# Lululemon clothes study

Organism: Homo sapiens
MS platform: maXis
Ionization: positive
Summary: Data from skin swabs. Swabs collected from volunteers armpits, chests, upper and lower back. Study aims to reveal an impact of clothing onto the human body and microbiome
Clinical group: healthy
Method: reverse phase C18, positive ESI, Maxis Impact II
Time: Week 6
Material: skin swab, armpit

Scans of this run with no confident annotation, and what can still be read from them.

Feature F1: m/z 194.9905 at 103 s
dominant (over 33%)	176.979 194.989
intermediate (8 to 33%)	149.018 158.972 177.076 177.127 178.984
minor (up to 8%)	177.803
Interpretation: Reads as inorganic or metal-containing ion. This scan alone may not settle the call. Estimated probability 0.78.

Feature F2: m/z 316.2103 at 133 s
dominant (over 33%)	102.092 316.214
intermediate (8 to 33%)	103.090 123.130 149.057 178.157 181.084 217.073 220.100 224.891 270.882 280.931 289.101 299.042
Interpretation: Best ion formula, uncertain: C16H30NO5+. This scan alone may not settle the call.

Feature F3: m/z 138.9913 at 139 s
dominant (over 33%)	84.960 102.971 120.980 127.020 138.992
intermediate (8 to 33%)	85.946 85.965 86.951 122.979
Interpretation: Likely calcium adduct ion: CaCH7O5+. Estimated probability 0.79.

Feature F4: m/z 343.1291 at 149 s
dominant (over 33%)	343.128 [C13H24N2NaO5S+ precursor]
intermediate (8 to 33%)	105.030 123.083 163.076 [C10H11O2+ (C3H13N2NaO3S lost)] 182.075 202.109 [C9H16NO4+ (C4H8NNaOS lost)] 210.995 221.073 224.082 241.066 [C10H13N2O3S+ (C3H11NaO2 lost)] 323.022 325.123 [C13H22N2NaO4S+ (H2O lost)] 326.118 341.199
Interpretation: Best ion formula, uncertain: C13H24N2NaO5S+. The call may need more than this one scan. Estimated probability 0.61.

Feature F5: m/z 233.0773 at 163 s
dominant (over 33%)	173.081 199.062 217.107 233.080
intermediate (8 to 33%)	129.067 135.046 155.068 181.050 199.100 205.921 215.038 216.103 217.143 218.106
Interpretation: Best ion formula, uncertain: C11H14NaO4+. This ion alone may not settle the call. Much of the strong signal is not assigned to this ion.

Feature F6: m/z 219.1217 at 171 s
dominant (over 33%)	113.061 [C6H9O2+ (C4H10O3 lost)]
intermediate (8 to 33%)	84.959 105.034 [C7H5O+ (C3H14O4 lost)] 113.082 114.063 173.127 182.204
minor (up to 8%)	174.084
Interpretation: Best ion formula, uncertain: C10H19O5+. Estimated probability 0.51.

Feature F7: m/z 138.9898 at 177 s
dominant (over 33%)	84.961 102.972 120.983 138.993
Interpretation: Likely calcium adduct ion: CaCH7O5+. Estimated probability 0.79.

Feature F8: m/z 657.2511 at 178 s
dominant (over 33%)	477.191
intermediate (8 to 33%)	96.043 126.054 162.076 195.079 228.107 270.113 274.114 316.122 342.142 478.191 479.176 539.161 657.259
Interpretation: Precursor loses C6H12O6 to 477.191.

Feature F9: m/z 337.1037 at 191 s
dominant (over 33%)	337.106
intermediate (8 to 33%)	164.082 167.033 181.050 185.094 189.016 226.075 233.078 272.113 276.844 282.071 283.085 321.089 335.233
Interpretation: The ion is C18H18NaO5+. This ion alone may not settle the call.

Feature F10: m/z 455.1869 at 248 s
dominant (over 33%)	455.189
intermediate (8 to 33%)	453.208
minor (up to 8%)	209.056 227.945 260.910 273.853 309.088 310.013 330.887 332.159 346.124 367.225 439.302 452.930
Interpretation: Best ion formula, uncertain: C20H32NaO10+. This ion alone may not settle the call.

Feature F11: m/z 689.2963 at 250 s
dominant (over 33%)	689.299 [C30H50NaO16+ precursor]
intermediate (8 to 33%)	109.064 211.097 [C11H15O4+] 309.116 313.903 341.196 354.155 416.177 439.202 456.029 476.132 580.080 593.748 597.398
Interpretation: Ion C30H50NaO16+, likely [M+Na]+ of C30H50O16; structure open. Class: Carboxylic acids and derivatives. This ion alone may not settle the call. Estimated probability 0.85.

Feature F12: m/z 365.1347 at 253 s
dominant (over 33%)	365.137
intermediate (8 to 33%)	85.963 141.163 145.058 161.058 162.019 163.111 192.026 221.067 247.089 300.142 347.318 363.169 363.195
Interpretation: Low-mass fragments fit 141.163 C10H21+.

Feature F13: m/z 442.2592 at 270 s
dominant (over 33%)	285.216 303.231 [C20H31O2+ (C3H9NO3S lost)] 440.228 442.260 [C23H40NO5S+ precursor]
intermediate (8 to 33%)	99.080 [C6H11O+] 125.066 149.099 [C7H17OS+] 208.135 257.070 270.053 286.230 304.240 328.846 415.227
Interpretation: Ion C23H40NO5S+, likely [M+H]+ of C23H39NO5S; structure open. This scan alone may not settle the call. Estimated probability 0.78.

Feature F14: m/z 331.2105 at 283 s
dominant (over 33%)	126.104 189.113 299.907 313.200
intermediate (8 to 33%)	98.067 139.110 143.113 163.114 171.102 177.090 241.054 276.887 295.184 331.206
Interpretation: Precursor loses H2O to 313.200. Tentative formulas, best first: C17H31O6+ (44% of fragment height). If right, neutral C17H30O6, [M+H]+. If C17H31O6+: fragments: 313.200 C17H29O5+, 189.113 C9H17O4+, 177.090 C11H13O2+, 171.102 C9H15O3+, 139.110 C9H15O+.

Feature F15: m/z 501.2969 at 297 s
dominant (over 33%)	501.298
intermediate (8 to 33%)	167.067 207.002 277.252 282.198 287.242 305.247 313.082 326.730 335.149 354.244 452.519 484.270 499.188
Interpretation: Precursor loses NH3 to 484.270.

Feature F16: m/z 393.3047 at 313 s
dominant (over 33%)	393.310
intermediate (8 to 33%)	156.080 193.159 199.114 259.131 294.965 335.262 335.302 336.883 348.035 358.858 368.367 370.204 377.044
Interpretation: Best ion formula, uncertain: C21H42N2NaO3+. This scan alone may not settle the call.

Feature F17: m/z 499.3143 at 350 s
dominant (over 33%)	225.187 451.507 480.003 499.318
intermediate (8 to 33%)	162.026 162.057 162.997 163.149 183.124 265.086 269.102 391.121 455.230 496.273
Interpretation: Low-mass fragments fit 163.149 C12H19+.

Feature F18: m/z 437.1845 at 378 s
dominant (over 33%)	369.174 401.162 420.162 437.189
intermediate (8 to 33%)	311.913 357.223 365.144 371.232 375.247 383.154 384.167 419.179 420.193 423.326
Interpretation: Precursor loses NH3 to 420.162, 2 H2O to 401.162, 3 H2O to 383.154.

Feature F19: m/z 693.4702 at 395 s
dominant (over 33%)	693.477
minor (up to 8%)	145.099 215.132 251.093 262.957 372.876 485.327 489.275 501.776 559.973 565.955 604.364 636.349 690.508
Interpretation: Best ion formula, uncertain: C34H70NaO12+. This ion alone may not settle the call.

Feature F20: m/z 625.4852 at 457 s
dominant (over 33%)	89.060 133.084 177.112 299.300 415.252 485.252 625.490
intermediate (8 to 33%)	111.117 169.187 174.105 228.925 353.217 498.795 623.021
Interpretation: Best ion formula, uncertain: C33H69O10+.

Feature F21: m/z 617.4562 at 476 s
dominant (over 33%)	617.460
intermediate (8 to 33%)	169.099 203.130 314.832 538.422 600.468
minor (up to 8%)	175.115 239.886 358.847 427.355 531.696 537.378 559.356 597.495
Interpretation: Best ion formula, uncertain: C32H66NaO9+. This ion alone may not settle the call.

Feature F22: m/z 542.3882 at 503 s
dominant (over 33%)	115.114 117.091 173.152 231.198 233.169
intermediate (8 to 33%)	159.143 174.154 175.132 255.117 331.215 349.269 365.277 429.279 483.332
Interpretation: Low-mass fragments fit 115.114 C7H15O+.

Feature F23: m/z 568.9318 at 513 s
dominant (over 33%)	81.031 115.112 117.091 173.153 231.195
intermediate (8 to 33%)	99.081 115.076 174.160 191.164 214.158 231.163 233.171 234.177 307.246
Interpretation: Low-mass fragments fit 174.160 C8H20N3O+.

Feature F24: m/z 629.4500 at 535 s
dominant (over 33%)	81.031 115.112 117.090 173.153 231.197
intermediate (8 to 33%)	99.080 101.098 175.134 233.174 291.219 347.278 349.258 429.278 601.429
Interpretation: Low-mass fragments fit 101.098 C6H13O+.

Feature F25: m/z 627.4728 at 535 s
dominant (over 33%)	115.113 [C7H15O+] 173.154 [C10H21O2+] 175.132 [C9H19O3+]
intermediate (8 to 33%)	87.044 [C4H7O2+] 101.095 [C6H13O+] 117.090 [C6H13O2+] 159.134 231.196 [C13H27O3+] 233.176 [C12H25O4+] 249.203 272.195 291.217 [C15H31O5+] 429.283 545.359
Interpretation: Best ion formula, uncertain: C32H67O11+. Estimated probability 0.59.

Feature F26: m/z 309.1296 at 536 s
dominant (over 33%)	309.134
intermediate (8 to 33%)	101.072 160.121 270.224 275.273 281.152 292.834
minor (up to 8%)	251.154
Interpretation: The ion is C14H22NaO6+. This ion alone may not settle the call.

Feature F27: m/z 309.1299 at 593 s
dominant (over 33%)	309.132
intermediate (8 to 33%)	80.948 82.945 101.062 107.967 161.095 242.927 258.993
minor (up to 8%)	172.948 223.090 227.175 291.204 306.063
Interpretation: Best ion formula, uncertain: C14H22NaO6+. This ion alone may not settle the call.

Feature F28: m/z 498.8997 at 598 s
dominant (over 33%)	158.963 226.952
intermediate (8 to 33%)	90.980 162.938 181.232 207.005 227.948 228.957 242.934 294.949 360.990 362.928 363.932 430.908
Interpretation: Reads as inorganic or metal-containing ion. This scan alone may not settle the call. Estimated probability 0.73.
